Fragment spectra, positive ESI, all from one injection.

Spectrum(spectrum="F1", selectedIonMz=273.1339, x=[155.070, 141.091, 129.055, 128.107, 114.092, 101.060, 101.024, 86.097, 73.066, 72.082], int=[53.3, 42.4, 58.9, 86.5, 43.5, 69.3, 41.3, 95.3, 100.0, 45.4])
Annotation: Mass differences fit C5H8O4 to 141.091. By mass alone: 129.055 C6H9O3+, 128.107 C7H14NO+, 114.092 C6H12NO+, 101.060 C5H9O2+, 101.024 C4H5O3+, 86.097 C5H12N+, 73.066 C4H9O+, 72.082 C4H10N+. No formula scored well. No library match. Observed at 5.3 min.

Spectrum(spectrum="F2", selectedIonMz=363.1808, x=[315.050, 301.144, 291.050, 181.086, 166.095, 165.091, 164.083, 144.066, 139.076, 109.029], int=[11.4, 9.8, 9.0, 22.5, 11.5, 100.0, 45.9, 12.0, 21.4, 8.6], annotation=["", "C18H21O4+", "", "C10H13O3+", "", "C10H13O2+", "C10H12O2+•", "", "C8H11O2+", "C6H5O2+"])
Annotation: Ion formula probably C20H27O6+. A better scan would help confirm this. Estimated probability 0.64. Observed at 5.3 min.

Spectrum(spectrum="F3", selectedIonMz=211.1445, x=[211.144, 183.150, 161.060, 135.081, 133.065, 107.086, 105.071, 86.097, 83.050, 70.066], int=[100.0, 7.8, 29.3, 55.4, 33.5, 12.9, 8.6, 37.5, 23.6, 16.3], annotation=["C11H19N2O2+ (precursor)", "C10H19N2O+", "", "C9H11O+", "C9H9O+", "C8H11+", "C8H9+", "C5H12N+", "C5H7O+", "C4H8N+"])
Annotation: Ion formula probably C11H19N2O2+. A better scan would help confirm this. Estimated probability 0.90. Observed at 5.3 min.

Spectrum(spectrum="F4", selectedIonMz=223.0969, x=[206.081, 205.195, 203.107, 181.086, 179.107, 164.070, 163.075, 139.076, 138.092, 135.081], int=[50.1, 22.9, 23.0, 55.4, 33.1, 80.2, 26.6, 27.9, 29.9, 100.0], annotation=["", "", "", "C10H13O3+", "C11H15O2+", "", "C10H11O2+", "C8H11O2+", "", "C9H11O+"])
Annotation: C12H15O4+; most likely C12H14O4 as [M+H]+. No structure assigned. Estimated probability 0.79. Observed at 5.3 min.

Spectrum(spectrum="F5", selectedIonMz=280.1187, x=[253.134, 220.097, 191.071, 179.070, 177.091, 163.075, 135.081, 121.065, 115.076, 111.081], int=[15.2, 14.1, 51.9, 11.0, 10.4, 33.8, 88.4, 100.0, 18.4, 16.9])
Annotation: Formula candidates: C14H18NO5+ (score 0.87, explains 92%). The first would be C14H17NO5 as [M+H]+. Under C14H18NO5+: fragment formulas: 220.097 C12H14NO3+, 191.071 C11H11O3+, 179.070 C10H11O3+, 177.091 C11H13O2+, 163.075 C10H11O2+, 135.081 C9H11O+, 121.065 C8H9O+, 115.076 C6H11O2+, 111.081 C7H11O+. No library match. Observed at 5.3 min.

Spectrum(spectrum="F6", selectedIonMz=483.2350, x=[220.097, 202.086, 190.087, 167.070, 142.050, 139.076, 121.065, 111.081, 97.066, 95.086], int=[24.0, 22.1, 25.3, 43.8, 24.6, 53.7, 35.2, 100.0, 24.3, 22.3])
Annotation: By mass alone: 142.050 C6H8NO3+, 121.065 C8H9O+, 111.081 C7H11O+, 97.066 C6H9O+, 95.086 C7H11+. No formula scored well. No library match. Observed at 5.3 min.

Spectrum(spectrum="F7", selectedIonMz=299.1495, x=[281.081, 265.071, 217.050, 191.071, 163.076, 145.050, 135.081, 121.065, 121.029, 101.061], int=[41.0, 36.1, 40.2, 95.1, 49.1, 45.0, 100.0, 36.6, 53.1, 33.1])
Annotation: By mass alone: 135.081 C9H11O+, 121.065 C8H9O+, 101.061 C5H9O2+. No formula scored well. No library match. Observed at 5.3 min.

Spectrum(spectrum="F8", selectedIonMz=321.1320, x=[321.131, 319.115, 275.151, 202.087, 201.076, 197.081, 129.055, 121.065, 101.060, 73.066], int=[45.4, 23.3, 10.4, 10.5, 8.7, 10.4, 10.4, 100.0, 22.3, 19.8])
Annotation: By mass alone: 129.055 C6H9O3+, 121.065 C8H9O+, 101.060 C5H9O2+, 73.066 C4H9O+. No formula scored well. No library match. Observed at 5.3 min.

Spectrum(spectrum="F9", selectedIonMz=219.1749, x=[219.175, 205.159, 203.143, 203.107, 179.107, 159.117, 121.029, 101.060, 91.055, 73.066], int=[100.0, 34.1, 6.0, 16.1, 18.2, 17.5, 14.3, 13.0, 6.5, 8.3], annotation=["C15H23O+ (precursor)", "C14H21O+", "C14H19O+", "", "", "C12H15+", "", "", "C7H7+", "C4H9O+"])
Annotation: Ion formula probably C15H23O+. Estimated probability 0.83. Observed at 5.3 min.

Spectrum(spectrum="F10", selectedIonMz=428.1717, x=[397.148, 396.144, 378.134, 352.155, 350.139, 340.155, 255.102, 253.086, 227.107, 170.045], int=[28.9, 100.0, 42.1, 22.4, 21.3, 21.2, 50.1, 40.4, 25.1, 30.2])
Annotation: Reads as metal adduct ion. Estimated probability 0.61. Observed at 5.4 min.

Spectrum(spectrum="F11", selectedIonMz=398.1610, x=[352.154, 336.160, 334.144, 253.155, 239.106, 211.112, 124.040, 121.065, 115.076, 101.060], int=[85.7, 96.1, 90.3, 61.9, 55.3, 96.2, 60.0, 100.0, 49.0, 57.3], annotation=["C21H22NO4+", "C21H22NO3+", "C21H20NO3+", "", "C16H15O2+", "C15H15O+", "C6H6NO2+", "C8H9O+", "C6H11O2+", "C5H9O2+"])
Annotation: Ion formula probably C22H24NO6+. Estimated probability 0.61. Observed at 5.4 min.

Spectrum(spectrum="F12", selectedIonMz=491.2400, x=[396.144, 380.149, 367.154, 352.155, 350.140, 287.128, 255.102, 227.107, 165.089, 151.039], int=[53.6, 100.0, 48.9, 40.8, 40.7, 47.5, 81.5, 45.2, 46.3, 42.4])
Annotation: No formula scored well. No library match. Observed at 5.4 min.

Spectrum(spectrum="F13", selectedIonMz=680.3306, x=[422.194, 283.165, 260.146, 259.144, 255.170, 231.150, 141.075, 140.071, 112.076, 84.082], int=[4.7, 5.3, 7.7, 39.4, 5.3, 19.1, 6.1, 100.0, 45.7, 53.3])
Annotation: By mass alone: 140.071 C7H10NO2+, 112.076 C6H10NO+, 84.082 C5H10N+. No formula scored well. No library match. Observed at 5.4 min.

Spectrum(spectrum="F14", selectedIonMz=237.0763, x=[237.076, 220.069, 219.065, 193.050, 192.038, 191.070, 191.034, 177.018, 163.075, 163.039], int=[11.3, 15.5, 100.0, 4.6, 5.9, 13.3, 48.0, 42.1, 12.8, 13.5], annotation=["C12H13O5+ (precursor)", "", "C12H11O4+", "C10H9O4+", "", "C11H11O3+", "C10H7O4+", "C9H5O4+", "C10H11O2+", "C9H7O3+"])
Annotation: Tentatively Orthosporin, CC(O)Cc1cc2cc(O)cc(O)c2c(=O)o1 (C12H12O5, [M+H]+). Estimated probability 0.67. Observed at 5.4 min.
Candidates for C12H12O5 [M+H]+, with the chance of each: 67% Orthosporin, CC(O)Cc1cc2cc(O)cc(O)c2c(=O)o1; 33% other

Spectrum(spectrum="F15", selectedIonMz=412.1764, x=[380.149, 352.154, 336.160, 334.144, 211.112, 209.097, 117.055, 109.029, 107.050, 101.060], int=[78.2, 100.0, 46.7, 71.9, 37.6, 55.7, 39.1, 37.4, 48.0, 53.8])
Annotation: Likely calcium adduct ion: CaC16H35NO6Cl+. Estimated probability 0.50. Observed at 5.4 min.

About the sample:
Sample origin: Fusarium fujikuroi
Instrument: Q Exactive
Medium: low-nitrogen ICI medium (6 mM NH4NO3)
Material: culture extract
Treatment: unconditioned medium control
Project: Fusarium
MassIVE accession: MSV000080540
